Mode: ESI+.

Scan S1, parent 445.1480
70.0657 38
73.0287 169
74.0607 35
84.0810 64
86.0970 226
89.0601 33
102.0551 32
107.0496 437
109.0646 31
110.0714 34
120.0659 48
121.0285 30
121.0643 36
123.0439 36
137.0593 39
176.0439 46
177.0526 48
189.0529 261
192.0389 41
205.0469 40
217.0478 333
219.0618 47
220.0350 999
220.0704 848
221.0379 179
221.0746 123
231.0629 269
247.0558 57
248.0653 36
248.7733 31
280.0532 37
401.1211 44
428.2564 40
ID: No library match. No confident formula. Low-mass fragments fit 107.0496 C7H7O+, 86.0970 C5H12N+, 84.0810 C5H10N+, 73.0287 C3H5O2+. Possible markers: 86.0970 (leucine or isoleucine immonium). Observed at 11.0 min.

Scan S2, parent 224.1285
58.0660 94
79.0550 210 C6H7+
81.0704 66 C6H9+
83.0498 112 C5H7O+
91.0549 384 C7H7+
92.0582 76
93.0705 419 C7H9+
95.0499 76 C6H7O+
95.0862 64 C7H11+
98.9848 189
99.0449 63 C5H7O2+
107.0860 66 C8H11+
109.0654 84 C7H9O+
119.0496 450 C8H7O+
121.0652 218 C8H9O+
121.1017 61 C9H13+
123.0443 66 C7H7O2+
123.0807 97 C8H11O+
127.0160 70
136.0474 63
137.0602 68 C8H9O2+ loss of C4H9NO
147.0444 385 C9H7O2+ loss of C3H11NO
153.0551 70 C8H9O3+ loss of C4H9N
155.0471 59
163.0392 60
164.0431 134
165.0552 320 C9H9O3+ loss of C3H9N
167.0707 101 C9H11O3+ loss of C3H7N
175.0394 668
179.0706 92 C10H11O3+ loss of C2H7N
181.0457 69
192.0420 224
196.0693 92
207.0656 999
209.0406 85
224.1285 806 precursor
ID: Best ion formula, uncertain: C12H18NO3+. (p = 0.55). Observed at 11.1 min.

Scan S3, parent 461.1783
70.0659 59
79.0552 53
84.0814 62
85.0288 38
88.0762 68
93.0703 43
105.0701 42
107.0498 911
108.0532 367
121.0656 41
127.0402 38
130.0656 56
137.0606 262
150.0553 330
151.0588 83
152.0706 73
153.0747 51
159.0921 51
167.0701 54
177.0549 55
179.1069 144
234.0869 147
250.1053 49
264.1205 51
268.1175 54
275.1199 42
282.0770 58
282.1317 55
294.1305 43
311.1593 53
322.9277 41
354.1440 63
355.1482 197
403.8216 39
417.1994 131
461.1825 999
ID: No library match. No confident formula. Low-mass fragments fit 159.0921 C10H11N2+, 150.0553 C8H8NO2+, 137.0606 C8H9O2+, 130.0656 C9H8N+, 107.0498 C7H7O+, 88.0762 C4H10NO+, 84.0814 C5H10N+. Observed at 10.8 min.

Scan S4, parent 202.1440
57.0708 119 C4H9+
60.0816 50
67.0550 57 C5H7+
69.0708 37
72.0816 419
81.0706 125 C6H9+
85.0655 119 C5H9O+
86.0971 124
91.0549 111 C7H7+
93.0706 70 C7H9+
95.0862 216 C7H11+
97.0290 70 C5H5O2+
105.0705 210 C8H9+ loss of C2H11NO3
107.0861 86 C8H11+ loss of C2H9NO3
109.1017 114 C8H13+ loss of C2H7NO3
117.0703 130 C9H9+ loss of CH11NO3
118.0867 263
119.0858 233 C9H11+ loss of CH9NO3
121.1017 65 C9H13+ loss of CH7NO3
123.1174 46 C9H15+ loss of CH5NO3
129.0704 77
131.0861 83 C10H11+ loss of H9NO3
133.1016 247
143.0857 111
144.0812 999
145.1015 44
147.0809 92
147.1172 247
156.1386 41 C9H18NO+ loss of CH2O2
157.1018 50
159.1172 191
161.0961 45
161.1328 97
175.1486 125
185.1330 188
186.0921 41
ID: Best ion formula, uncertain: C10H20NO3+. (p = 0.88). Observed at 11.0 min.

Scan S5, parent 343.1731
58.0660 11
60.0453 24
67.0550 18 C5H7+
71.0499 11 C4H7O+
79.0550 15 C6H7+
81.0705 19 C6H9+
89.0603 16 C4H9O2+
91.0549 19 C7H7+
93.0705 19 C7H9+
95.0863 21 C7H11+
97.0657 7 C6H9O+
105.0705 18 C8H9+
106.0505 60
107.0862 11 C8H11+
108.0813 16
109.1013 7 C8H13+
119.0860 15 C9H11+
123.0810 7 C8H11O+
133.1016 17 C10H13+
137.0601 12 C8H9O2+
137.0964 6 C9H13O+
147.1171 11 C11H15+
161.1331 12 C12H17+
193.1593 16 C13H21O+
203.1439 16 C14H19O+
207.1388 15 C13H19O2+
221.1540 33 C14H21O2+
225.1479 19 C11H22NaO3+
239.1648 6 C14H23O3+
308.1872 24
308.2227 14
325.1085 7
326.1978 37
326.2341 16
327.2018 19
343.1736 999 precursor
ID: Best ion formula, uncertain: C15H28NaO7+. Another ion of the same compound would help confirm this. (p = 0.82). Observed at 11.0 min.

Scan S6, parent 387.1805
105.0704 175 C8H9+
107.0496 211 C7H7O+
131.0496 239 C9H7O+
133.0652 167 C9H9O+
137.0600 130 C8H9O2+
151.0755 107 C9H11O2+
161.0600 238 C10H9O2+
163.0758 372 C10H11O2+
167.0706 999 C9H11O3+
168.0740 121
181.0865 154 C10H13O3+
193.0863 441 C11H13O3+
219.0808 150
234.0675 111
235.0759 140
247.0752 187
248.0828 136
249.0903 166
263.0705 132
264.0780 211
265.0852 130
277.0863 160
279.1017 180
291.1008 114
295.0964 112
307.0975 282 C19H15O4+ loss of C3H12O2
308.1022 162
309.1112 120
323.0914 155
339.1230 253
355.1548 362 C21H23O5+ loss of CH4O
357.1328 125
369.1341 576
370.1366 234
371.2297 125
387.1828 452 precursor
ID: Likely formula C22H26O6 ([M+H]+, ion C22H27O6+). (p = 0.76). Observed at 10.7 min.

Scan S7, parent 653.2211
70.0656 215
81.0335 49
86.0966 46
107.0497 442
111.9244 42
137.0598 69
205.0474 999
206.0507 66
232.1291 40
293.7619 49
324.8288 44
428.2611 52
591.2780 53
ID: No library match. No confident formula. Low-mass fragments fit 107.0497 C7H7O+, 70.0656 C4H8N+. Possible markers: 70.0656 (proline immonium). Observed at 11.0 min.

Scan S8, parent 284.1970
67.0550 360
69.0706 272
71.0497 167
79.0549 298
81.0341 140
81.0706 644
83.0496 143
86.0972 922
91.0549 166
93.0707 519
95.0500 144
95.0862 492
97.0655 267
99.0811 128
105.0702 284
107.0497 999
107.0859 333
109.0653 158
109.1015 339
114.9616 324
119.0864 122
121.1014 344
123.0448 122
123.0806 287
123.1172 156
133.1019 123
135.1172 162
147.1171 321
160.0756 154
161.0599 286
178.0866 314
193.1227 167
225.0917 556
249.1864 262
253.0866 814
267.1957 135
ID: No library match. No confident formula. Low-mass fragments fit 147.1171 C11H15+, 135.1172 C10H15+, 133.1019 C10H13+, 123.1172 C9H15+, 123.0806 C8H11O+, 123.0448 C7H7O2+, 121.1014 C9H13+, 119.0864 C9H11+, 109.1015 C8H13+, 109.0653 C7H9O+, 107.0859 C8H11+, 107.0497 C7H7O+, 105.0702 C8H9+, 99.0811 C6H11O+, 97.0655 C6H9O+, 95.0862 C7H11+, 95.0500 C6H7O+, 93.0707 C7H9+, 91.0549 C7H7+, 86.0972 C5H12N+, 83.0496 C5H7O+, 81.0706 C6H9+, 81.0341 C5H5O+, 79.0549 C6H7+, 71.0497 C4H7O+, 69.0706 C5H9+, 67.0550 C5H7+. Possible markers: 91.0549 (benzyl or tropylium), 86.0972 (leucine or isoleucine immonium). Observed at 11.0 min.

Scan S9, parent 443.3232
70.0659 267 C4H8N+
72.0816 47 C4H10N+
73.0292 999 C3H5O2+
86.0971 125 C5H12N+
89.0604 257
107.0498 76 C7H7O+
109.0285 31
127.0398 50 C6H7O3+
130.0871 51 C6H12NO2+
133.0863 122
177.1127 40
205.1083 51
231.1704 40 C11H23N2O3+
371.2293 105 C17H31N4O5+ loss of C5H12
399.2253 144
ID: Likely formula C22H42N4O5 ([M+H]+, ion C22H43N4O5+). This scan alone may not settle the call. (p = 0.92). Observed at 10.6 min.
Candidates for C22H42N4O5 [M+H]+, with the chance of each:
  CC(C)CC(NC(=O)C(NC(=O)C(CC(C)C)NC(=O)C(N)C(C)C)C(C)C)C(=O)O: 0.10
  none of these: 0.90

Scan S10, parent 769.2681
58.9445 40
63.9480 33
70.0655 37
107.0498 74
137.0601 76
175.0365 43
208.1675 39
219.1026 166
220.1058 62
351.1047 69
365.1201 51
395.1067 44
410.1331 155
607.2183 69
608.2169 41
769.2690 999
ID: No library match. No confident formula. Precursor loses C6H10O5 to 607.2183. Low-mass fragments fit 107.0498 C7H7O+, 70.0655 C4H8N+. Possible markers: 70.0655 (proline immonium). Observed at 11.0 min.

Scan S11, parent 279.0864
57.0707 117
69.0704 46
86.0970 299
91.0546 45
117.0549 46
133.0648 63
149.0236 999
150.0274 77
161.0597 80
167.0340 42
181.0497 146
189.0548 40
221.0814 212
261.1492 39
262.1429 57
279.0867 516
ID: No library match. No confident formula. Low-mass fragments fit 149.0236 C8H5O3+, 86.0970 C5H12N+. Possible markers: 149.0236 (phthalate), 86.0970 (leucine or isoleucine immonium). Observed at 10.8 min.

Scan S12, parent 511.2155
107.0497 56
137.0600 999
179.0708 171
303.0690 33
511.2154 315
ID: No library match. No confident formula. Low-mass fragments fit 107.0497 C7H7O+. Observed at 10.6 min.

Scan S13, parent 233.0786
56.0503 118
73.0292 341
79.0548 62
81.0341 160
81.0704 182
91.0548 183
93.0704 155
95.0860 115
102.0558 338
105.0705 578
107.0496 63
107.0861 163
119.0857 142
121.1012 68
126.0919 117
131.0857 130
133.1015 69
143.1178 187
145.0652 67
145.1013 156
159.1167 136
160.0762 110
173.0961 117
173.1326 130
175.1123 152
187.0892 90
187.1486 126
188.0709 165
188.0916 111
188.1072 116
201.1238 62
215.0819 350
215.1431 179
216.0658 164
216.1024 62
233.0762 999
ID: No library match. No confident formula. Low-mass fragments fit 133.1015 C10H13+, 131.0857 C10H11+, 126.0919 C7H12NO+, 119.0857 C9H11+, 107.0861 C8H11+, 107.0496 C7H7O+, 105.0705 C8H9+, 102.0558 C4H8NO2+, 95.0860 C7H11+, 93.0704 C7H9+, 91.0548 C7H7+, 81.0704 C6H9+, 81.0341 C5H5O+, 79.0548 C6H7+. Possible markers: 91.0548 (benzyl or tropylium). Observed at 11.0 min.

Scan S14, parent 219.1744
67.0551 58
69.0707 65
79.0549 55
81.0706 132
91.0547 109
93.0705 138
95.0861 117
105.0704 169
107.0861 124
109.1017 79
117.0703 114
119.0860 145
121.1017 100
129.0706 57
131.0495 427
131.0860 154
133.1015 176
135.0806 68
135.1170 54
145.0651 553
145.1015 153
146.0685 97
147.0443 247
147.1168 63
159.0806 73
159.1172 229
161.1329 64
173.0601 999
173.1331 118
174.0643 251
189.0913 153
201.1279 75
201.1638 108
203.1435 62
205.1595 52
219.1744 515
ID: The ion is C15H23O+. Observed at 10.9 min.

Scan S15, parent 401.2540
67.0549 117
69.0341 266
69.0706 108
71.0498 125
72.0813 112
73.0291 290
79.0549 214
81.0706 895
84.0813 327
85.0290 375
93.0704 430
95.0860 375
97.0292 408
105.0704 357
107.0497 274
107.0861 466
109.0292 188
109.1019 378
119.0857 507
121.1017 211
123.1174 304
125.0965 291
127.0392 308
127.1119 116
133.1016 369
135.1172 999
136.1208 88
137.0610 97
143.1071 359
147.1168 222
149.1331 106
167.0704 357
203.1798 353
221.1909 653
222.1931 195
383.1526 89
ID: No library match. No confident formula. Precursor loses C6H12O6 to 221.1909. Low-mass fragments fit 149.1331 C11H17+, 143.1071 C8H15O2+, 135.1172 C10H15+, 133.1016 C10H13+, 127.1119 C8H15O+, 127.0392 C6H7O3+, 125.0965 C8H13O+, 123.1174 C9H15+, 121.1017 C9H13+, 119.0857 C9H11+, 109.1019 C8H13+, 109.0292 C6H5O2+, 107.0861 C8H11+, 107.0497 C7H7O+, 105.0704 C8H9+, 97.0292 C5H5O2+, 95.0860 C7H11+, 93.0704 C7H9+, 85.0290 C4H5O2+, 84.0813 C5H10N+, 81.0706 C6H9+, 79.0549 C6H7+, 73.0291 C3H5O2+, 72.0813 C4H10N+, 71.0498 C4H7O+, 69.0341 C4H5O+, 67.0549 C5H7+. Possible markers: 84.0813 (lysine or pipecolate immonium). Observed at 10.6 min.

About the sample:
Sample origin: Cyrtopodium glutiniferum
Mass spectrometer: Q Exactive Plus
Preparation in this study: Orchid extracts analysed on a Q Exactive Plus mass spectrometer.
Title: Cyrtopodium glutiniferum Atlantic Forest
